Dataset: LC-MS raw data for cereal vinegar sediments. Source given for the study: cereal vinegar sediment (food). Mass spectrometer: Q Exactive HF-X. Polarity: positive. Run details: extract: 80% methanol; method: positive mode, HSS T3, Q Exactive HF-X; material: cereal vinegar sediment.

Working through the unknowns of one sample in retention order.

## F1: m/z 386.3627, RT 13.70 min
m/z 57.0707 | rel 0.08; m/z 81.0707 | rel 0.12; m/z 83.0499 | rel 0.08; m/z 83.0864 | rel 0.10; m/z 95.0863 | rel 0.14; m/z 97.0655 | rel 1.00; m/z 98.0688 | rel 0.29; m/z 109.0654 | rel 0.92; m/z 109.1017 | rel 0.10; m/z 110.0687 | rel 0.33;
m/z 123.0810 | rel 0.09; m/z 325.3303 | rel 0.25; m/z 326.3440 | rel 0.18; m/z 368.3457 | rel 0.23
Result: Neutral losses: C2H4O2 to 326.3440. Small ions: 123.0810 C8H11O+, 109.1017 C8H13+, 109.0654 C7H9O+, 97.0655 C6H9O+, 95.0863 C7H11+, 83.0864 C6H11+, 83.0499 C5H7O+, 81.0707 C6H9+, 57.0707 C4H9+.

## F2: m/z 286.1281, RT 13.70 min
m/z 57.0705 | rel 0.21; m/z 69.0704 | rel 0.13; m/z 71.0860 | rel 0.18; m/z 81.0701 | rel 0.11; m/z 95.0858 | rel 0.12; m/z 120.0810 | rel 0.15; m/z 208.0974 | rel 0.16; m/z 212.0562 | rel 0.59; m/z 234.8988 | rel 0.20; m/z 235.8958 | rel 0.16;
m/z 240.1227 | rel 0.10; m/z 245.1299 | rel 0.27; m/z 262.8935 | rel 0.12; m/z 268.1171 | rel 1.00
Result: Neutral losses: CH2O2 to 240.1227. Small ions: 120.0810 C8H10N+, 95.0858 C7H11+, 81.0701 C6H9+, 71.0860 C5H11+, 69.0704 C5H9+, 57.0705 C4H9+.

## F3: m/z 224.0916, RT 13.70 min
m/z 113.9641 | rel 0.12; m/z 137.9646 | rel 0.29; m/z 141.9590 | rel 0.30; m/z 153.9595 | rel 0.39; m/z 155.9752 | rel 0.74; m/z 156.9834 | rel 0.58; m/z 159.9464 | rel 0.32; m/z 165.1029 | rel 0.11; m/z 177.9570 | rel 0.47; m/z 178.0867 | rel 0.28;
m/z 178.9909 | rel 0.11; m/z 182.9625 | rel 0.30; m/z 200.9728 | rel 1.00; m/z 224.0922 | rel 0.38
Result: Tentative composition C11H14NO4+. Much of the strong signal is not assigned to this ion.

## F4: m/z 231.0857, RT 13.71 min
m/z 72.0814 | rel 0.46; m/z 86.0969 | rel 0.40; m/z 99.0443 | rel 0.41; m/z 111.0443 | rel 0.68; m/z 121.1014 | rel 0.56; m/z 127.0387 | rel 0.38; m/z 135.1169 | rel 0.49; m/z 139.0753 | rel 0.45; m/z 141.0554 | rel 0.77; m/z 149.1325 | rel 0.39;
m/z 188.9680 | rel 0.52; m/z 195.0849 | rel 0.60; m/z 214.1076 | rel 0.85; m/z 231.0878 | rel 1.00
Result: Neutral losses: C5H8O4 to 99.0443. Small ions: 141.0554 C7H9O3+, 111.0443 C6H7O2+, 99.0443 C5H7O2+, 72.0814 C4H10N+.

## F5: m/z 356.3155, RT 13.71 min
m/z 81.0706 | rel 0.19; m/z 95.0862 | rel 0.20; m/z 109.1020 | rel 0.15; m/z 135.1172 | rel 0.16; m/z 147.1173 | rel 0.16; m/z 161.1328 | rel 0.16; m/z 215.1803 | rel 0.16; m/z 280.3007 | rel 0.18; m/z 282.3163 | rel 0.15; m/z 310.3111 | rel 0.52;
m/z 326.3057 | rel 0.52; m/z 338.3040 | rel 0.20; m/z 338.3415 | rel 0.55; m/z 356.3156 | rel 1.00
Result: C21H42NO3+; most likely C21H41NO3 as [M+H]+. No structure assigned. Estimated probability 0.97.
Peak formulas, by exact mass: 81.0706 C6H9+; 95.0862 C7H11+; 109.1020 C8H13+; 135.1172 C10H15+; 147.1173 C11H15+; 161.1328 C12H17+ loss of C9H25NO3; 280.3007 C19H38N+ loss of C2H4O3; 282.3163 C19H40N+ loss of C2H2O3; 310.3111 C20H40NO+ loss of CH2O2; 326.3057 C20H40NO2+ loss of CH2O; 356.3156 precursor

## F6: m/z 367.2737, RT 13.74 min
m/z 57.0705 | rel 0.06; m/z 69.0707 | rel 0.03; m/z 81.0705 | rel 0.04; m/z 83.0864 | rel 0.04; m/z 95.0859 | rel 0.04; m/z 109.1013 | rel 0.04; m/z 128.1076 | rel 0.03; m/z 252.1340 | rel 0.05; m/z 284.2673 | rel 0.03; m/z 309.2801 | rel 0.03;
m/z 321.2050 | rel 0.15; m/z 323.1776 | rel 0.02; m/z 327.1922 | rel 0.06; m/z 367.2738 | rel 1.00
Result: Small ions: 128.1076 C7H14NO+, 109.1013 C8H13+, 95.0859 C7H11+, 83.0864 C6H11+, 81.0705 C6H9+, 69.0707 C5H9+, 57.0705 C4H9+.

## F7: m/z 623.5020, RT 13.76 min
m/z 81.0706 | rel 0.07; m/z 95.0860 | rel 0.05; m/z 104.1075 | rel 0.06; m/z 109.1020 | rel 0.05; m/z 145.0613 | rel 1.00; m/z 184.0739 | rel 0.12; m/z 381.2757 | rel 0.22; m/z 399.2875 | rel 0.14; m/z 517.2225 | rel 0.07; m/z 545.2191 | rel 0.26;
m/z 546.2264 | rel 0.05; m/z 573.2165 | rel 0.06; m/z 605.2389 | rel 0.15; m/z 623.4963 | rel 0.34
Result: Small ions: 145.0613 C5H9N2O3+, 104.1075 C5H14NO+, 95.0860 C7H11+, 81.0706 C6H9+.

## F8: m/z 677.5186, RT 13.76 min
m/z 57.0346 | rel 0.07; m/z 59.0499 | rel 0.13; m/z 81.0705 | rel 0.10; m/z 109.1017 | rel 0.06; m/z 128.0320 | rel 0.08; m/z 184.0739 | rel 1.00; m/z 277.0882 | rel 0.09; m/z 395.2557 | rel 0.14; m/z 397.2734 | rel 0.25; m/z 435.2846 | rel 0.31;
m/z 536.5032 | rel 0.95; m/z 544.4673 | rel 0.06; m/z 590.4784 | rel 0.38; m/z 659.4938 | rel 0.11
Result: Neutral losses: C2H8NO4P to 536.5032. Small ions: 109.1017 C8H13+, 81.0705 C6H9+, 59.0499 C3H7O+.

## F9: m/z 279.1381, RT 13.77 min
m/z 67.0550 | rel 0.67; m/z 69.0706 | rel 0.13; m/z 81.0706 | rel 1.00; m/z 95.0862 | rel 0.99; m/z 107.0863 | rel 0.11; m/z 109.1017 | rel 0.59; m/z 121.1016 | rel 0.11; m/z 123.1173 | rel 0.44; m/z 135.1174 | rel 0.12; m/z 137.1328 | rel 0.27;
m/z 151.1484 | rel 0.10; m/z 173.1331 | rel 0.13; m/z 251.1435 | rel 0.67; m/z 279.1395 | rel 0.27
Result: Tentative composition C19H19O2+. This spectrum alone may not be enough to confirm it. Estimated probability 0.68.
Peak formulas, by exact mass: 67.0550 C5H7+; 69.0706 C5H9+; 81.0706 C6H9+ loss of C13H10O2; 95.0862 C7H11+ loss of C12H8O2; 107.0863 C8H11+ loss of C11H8O2; 109.1017 C8H13+ loss of C11H6O2; 121.1016 C9H13+ loss of C10H6O2; 251.1435 C18H19O+ loss of CO; 279.1395 precursor
Possible structures for C19H18O2 [M+H]+ (probability): Oc1ccc2cc1-c1cc(ccc1O)CCC=CC=CC2 (0.16); none of these (0.84)

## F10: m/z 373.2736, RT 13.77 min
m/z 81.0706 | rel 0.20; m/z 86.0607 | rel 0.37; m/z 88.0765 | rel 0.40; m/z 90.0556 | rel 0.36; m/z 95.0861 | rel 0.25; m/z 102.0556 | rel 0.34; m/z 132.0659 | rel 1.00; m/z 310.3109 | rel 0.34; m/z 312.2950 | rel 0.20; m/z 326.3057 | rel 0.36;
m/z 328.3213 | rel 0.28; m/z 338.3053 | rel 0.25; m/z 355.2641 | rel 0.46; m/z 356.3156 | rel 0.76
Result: Tentative composition C24H37O3+. Much of the strong signal is not assigned to this ion.

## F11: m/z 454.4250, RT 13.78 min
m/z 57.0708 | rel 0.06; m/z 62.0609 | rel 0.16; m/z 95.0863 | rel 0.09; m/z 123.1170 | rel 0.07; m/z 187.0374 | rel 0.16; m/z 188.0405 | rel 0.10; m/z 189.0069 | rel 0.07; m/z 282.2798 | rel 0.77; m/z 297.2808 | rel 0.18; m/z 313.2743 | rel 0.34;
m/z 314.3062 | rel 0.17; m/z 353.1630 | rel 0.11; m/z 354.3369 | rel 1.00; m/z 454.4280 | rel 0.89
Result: Tentative composition C28H56NO3+. Estimated probability 0.88.
Peak formulas, by exact mass: 57.0708 C4H9+; 62.0609 C2H8NO+; 95.0863 C7H11+; 123.1170 C9H15+; 282.2798 C18H36NO+ loss of C10H20O2; 297.2808 C19H37O2+ loss of C9H19NO; 313.2743 C19H37O3+ loss of C9H19N; 314.3062 C19H40NO2+ loss of C9H16O; 354.3369 C22H44NO2+ loss of C6H12O; 454.4280 precursor

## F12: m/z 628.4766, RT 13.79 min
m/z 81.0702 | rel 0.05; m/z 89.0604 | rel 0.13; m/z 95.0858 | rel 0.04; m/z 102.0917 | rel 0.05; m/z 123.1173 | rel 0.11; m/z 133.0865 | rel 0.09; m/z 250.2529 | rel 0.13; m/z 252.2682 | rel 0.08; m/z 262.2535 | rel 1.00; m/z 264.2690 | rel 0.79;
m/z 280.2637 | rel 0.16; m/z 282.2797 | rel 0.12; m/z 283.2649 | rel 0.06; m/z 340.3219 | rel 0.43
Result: Likely the lipid HexCer 29:2;O2 (C35H65NO8, [M+H]+). Estimated probability 0.74.
Peak formulas, by exact mass: 81.0702 C6H9+; 95.0858 C7H11+; 102.0917 C5H12NO+; 123.1173 C9H15+; 262.2535 C18H32N+; 264.2690 C18H34N+; 280.2637 C18H34NO+; 282.2797 C18H36NO+; 283.2649 C18H35O2+; 340.3219 C21H42NO2+

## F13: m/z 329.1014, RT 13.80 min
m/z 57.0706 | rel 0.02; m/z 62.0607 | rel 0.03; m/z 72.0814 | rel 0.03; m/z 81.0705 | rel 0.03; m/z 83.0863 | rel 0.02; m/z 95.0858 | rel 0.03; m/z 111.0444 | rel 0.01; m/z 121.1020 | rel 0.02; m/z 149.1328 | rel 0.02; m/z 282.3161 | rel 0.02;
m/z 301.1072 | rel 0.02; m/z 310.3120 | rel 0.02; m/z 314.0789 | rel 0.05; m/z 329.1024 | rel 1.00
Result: Neutral losses: CO to 301.1072. Small ions: 121.1020 C9H13+, 111.0444 C6H7O2+, 95.0858 C7H11+, 83.0863 C6H11+, 81.0705 C6H9+, 72.0814 C4H10N+, 62.0607 C2H8NO+, 57.0706 C4H9+.

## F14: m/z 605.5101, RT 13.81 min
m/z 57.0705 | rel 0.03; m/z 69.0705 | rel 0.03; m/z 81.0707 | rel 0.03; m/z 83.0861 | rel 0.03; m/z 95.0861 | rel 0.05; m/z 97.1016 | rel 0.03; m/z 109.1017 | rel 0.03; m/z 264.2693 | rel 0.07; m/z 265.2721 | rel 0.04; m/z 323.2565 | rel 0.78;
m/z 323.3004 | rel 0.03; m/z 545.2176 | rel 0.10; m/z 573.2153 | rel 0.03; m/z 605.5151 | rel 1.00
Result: Small ions: 95.0861 C7H11+. Tentative formulas, best first: C33H69N2O7+ (score 0.48, explains 67%).

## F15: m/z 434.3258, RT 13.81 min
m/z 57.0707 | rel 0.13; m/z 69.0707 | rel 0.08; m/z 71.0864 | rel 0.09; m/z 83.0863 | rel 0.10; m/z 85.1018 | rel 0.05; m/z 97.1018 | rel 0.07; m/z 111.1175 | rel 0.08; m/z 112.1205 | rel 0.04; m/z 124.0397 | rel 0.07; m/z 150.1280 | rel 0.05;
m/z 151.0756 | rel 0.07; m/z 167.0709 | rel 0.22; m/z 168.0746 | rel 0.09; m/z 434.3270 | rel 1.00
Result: Tentative composition C26H44NO4+. Estimated probability 0.80.
Peak formulas, by exact mass: 57.0707 C4H9+; 69.0707 C5H9+; 71.0864 C5H11+; 83.0863 C6H11+; 85.1018 C6H13+; 97.1018 C7H13+; 111.1175 C8H15+; 124.0397 C6H6NO2+; 150.1280 C10H16N+; 151.0756 C9H11O2+; 167.0709 C9H11O3+; 434.3270 precursor

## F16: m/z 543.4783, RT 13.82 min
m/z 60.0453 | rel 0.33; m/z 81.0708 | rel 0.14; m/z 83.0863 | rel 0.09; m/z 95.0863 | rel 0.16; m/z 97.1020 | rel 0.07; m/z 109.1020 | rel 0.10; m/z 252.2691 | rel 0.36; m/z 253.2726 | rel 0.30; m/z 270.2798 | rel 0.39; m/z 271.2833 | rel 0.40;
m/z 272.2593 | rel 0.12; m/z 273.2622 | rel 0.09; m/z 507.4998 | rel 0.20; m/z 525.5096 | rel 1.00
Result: Tentative composition C36H63O3+. Another ion of the same compound would help confirm this. Much of the strong signal is not assigned to this ion.

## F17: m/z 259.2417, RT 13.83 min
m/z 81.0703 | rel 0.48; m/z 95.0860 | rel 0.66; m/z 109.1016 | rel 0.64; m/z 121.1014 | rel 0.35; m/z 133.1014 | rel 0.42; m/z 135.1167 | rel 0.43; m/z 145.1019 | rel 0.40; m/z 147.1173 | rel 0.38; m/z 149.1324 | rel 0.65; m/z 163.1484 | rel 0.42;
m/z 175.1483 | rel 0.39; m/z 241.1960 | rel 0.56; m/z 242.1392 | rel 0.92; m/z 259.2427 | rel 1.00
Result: Small ions: 163.1484 C12H19+, 147.1173 C11H15+, 145.1019 C11H13+, 133.1014 C10H13+, 121.1014 C9H13+, 109.1016 C8H13+, 95.0860 C7H11+, 81.0703 C6H9+.

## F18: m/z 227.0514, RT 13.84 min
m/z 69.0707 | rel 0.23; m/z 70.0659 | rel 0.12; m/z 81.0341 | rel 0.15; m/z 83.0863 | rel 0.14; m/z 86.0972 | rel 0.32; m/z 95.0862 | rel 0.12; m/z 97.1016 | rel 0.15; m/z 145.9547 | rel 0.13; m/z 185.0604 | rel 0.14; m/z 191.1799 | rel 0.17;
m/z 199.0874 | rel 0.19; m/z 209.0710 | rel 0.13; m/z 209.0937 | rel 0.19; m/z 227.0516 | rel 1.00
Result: Small ions: 81.0341 C5H5O+, 69.0707 C5H9+.

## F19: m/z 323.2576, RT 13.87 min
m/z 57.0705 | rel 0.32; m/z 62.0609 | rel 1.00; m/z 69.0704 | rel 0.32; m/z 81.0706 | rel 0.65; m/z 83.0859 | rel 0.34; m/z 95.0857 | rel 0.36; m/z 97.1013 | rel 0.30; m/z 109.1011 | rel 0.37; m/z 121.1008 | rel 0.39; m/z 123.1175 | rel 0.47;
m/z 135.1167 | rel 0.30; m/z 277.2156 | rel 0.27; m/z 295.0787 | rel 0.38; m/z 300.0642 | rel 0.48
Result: Ion formula C20H35O3+; adduct and structure open. Estimated probability 0.99.
Peak formulas, by exact mass: 57.0705 C4H9+; 69.0704 C5H9+; 81.0706 C6H9+; 83.0859 C6H11+; 95.0857 C7H11+; 97.1013 C7H13+; 109.1011 C8H13+; 121.1008 C9H13+; 123.1175 C9H15+; 135.1167 C10H15+ loss of C10H20O3

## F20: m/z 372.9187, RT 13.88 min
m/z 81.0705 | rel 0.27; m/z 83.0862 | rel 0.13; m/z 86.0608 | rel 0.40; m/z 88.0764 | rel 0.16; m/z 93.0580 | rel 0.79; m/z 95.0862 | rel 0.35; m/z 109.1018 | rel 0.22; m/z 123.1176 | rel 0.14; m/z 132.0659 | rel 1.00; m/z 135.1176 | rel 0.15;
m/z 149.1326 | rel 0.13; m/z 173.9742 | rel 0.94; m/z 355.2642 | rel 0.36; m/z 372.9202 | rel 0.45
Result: Small ions: 149.1326 C11H17+, 135.1176 C10H15+, 132.0659 C5H10NO3+, 123.1176 C9H15+, 109.1018 C8H13+, 95.0862 C7H11+, 88.0764 C4H10NO+, 86.0608 C4H8NO+, 83.0862 C6H11+, 81.0705 C6H9+.

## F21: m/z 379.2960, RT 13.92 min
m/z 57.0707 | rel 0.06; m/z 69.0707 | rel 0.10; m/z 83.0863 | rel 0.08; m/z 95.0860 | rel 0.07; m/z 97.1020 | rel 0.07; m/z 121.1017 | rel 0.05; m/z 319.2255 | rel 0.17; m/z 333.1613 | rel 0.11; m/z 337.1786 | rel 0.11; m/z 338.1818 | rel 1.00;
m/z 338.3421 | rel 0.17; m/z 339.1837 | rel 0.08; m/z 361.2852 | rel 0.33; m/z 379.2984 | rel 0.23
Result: Small ions: 121.1017 C9H13+, 97.1020 C7H13+, 95.0860 C7H11+, 83.0863 C6H11+, 69.0707 C5H9+, 57.0707 C4H9+.

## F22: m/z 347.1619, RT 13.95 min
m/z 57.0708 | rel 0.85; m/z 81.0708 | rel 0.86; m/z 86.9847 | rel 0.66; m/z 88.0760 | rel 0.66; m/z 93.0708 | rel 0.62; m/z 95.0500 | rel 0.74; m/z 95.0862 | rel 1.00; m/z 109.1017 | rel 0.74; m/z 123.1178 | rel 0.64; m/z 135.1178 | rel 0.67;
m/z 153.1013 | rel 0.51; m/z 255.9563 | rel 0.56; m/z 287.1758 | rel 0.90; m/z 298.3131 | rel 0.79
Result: Tentative composition C18H28KO4+. Another ion of the same compound would help confirm this. Estimated probability 0.59.
Peak formulas, by exact mass: 57.0708 C4H9+; 81.0708 C6H9+; 86.9847 CH4KO2+; 93.0708 C7H9+; 95.0500 C6H7O+; 95.0862 C7H11+; 109.1017 C8H13+; 123.1178 C9H15+; 135.1178 C10H15+

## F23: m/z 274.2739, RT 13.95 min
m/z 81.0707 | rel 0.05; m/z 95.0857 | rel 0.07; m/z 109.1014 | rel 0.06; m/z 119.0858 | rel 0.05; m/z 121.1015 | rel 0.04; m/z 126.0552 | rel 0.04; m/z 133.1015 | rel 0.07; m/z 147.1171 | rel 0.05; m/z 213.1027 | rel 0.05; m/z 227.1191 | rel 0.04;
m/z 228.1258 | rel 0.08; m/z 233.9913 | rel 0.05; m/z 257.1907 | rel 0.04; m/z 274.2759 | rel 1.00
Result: Tentative composition C16H36NO2+.

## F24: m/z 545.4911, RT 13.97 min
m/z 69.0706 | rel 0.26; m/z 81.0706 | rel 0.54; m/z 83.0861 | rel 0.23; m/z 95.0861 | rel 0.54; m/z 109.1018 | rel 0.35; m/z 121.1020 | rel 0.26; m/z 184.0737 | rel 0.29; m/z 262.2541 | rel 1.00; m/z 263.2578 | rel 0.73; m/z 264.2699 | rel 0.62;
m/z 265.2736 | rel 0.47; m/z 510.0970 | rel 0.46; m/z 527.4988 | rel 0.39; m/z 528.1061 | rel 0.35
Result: Small ions: 121.1020 C9H13+, 109.1018 C8H13+, 95.0861 C7H11+, 83.0861 C6H11+, 81.0706 C6H9+, 69.0706 C5H9+.

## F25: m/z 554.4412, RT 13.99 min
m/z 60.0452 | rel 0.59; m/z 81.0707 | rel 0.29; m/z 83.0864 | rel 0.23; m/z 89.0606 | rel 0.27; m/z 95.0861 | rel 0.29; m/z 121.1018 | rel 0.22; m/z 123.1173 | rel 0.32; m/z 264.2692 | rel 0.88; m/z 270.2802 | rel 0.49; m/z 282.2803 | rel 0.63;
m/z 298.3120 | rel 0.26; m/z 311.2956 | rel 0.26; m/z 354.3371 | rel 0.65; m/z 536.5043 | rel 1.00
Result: Tentative composition C32H60NO6+. Estimated probability 0.54.
Peak formulas, by exact mass: 60.0452 C2H6NO+; 81.0707 C6H9+; 83.0864 C6H11+; 95.0861 C7H11+; 121.1018 C9H13+; 123.1173 C9H15+; 264.2692 C18H34N+; 270.2802 C17H36NO+; 282.2803 C18H36NO+; 298.3120 C19H40NO+; 311.2956 C20H39O2+; 354.3371 C22H44NO2+

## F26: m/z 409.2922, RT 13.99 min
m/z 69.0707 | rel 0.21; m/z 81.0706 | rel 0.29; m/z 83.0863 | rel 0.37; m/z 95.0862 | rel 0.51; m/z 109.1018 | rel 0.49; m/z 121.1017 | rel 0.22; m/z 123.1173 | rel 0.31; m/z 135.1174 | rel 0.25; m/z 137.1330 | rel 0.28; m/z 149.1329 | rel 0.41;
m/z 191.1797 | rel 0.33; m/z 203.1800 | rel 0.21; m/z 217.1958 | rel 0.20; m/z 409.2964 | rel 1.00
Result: Small ions: 149.1329 C11H17+, 137.1330 C10H17+, 135.1174 C10H15+, 123.1173 C9H15+, 121.1017 C9H13+, 109.1018 C8H13+, 95.0862 C7H11+, 83.0863 C6H11+, 81.0706 C6H9+, 69.0707 C5H9+. Tentative formulas, best first: C22H42NaO5+ (score 0.13, explains 100%).

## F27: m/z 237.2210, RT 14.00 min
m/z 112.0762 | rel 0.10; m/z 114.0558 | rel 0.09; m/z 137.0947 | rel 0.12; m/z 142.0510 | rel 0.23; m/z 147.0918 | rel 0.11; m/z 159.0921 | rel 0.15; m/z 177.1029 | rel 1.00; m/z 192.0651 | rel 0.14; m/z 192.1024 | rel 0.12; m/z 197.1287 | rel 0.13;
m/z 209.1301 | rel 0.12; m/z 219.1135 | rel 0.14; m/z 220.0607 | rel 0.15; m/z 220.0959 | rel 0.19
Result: Tentative composition C16H29O+. Another ion of the same compound would help confirm this.
